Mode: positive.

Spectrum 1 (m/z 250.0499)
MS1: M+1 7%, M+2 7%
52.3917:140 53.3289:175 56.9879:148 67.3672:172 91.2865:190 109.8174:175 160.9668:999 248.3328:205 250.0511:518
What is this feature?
Composition C7H17KNO4S+; not identified further. Another ion of the same compound would help confirm this. Retention time: 1.1 min. Collision energy 35.

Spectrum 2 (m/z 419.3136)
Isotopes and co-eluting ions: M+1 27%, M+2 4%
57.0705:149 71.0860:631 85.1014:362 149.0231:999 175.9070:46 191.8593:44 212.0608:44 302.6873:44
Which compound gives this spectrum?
C26H43O4+; most likely C26H42O4 as [M+H]+. No structure assigned. Class: Benzene and substituted derivatives. Retention time: 1.2 min. Collision energy 35.
Chance of each structure for C26H42O4 [M+H]+: Diisononyl phthalate, CC(C)CCCCCCOC(=O)c1ccccc1C(=O)OCCCCCCC(C)C (0.30); Bis(3,5,5-trimethylhexyl) phthalate, CC(CCOC(=O)c1ccccc1C(=O)OCCC(C)CC(C)(C)C)CC(C)(C)C (0.05); bis(2,4-dimethylheptyl) benzene-1,2-dicarboxylate, CCCC(C)CC(C)COC(=O)c1ccccc1C(=O)OCC(C)CC(C)CCC (0.03); none of these (0.62)
Annotated peaks: 57.0705 = C4H9+; 71.0860 = C5H11+; 85.1014 = C6H13+; 149.0231 = C8H5O3+

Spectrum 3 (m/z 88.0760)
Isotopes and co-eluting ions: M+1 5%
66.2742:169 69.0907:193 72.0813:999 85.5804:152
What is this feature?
Tentative composition C4H10NO+. A better scan would help confirm this. Retention time: 1.1 min. Collision energy 35.

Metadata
Sample origin: Mus musculus
Acquired on: Thermo Q Exactive Orbitrap
Genotype: wild type dam
Time: embryonic day 12
Health: normal pregnancy (euglycemic)
Treatment: 13C-glucose infusion of dam for 3 hours
Material: maternal serum
This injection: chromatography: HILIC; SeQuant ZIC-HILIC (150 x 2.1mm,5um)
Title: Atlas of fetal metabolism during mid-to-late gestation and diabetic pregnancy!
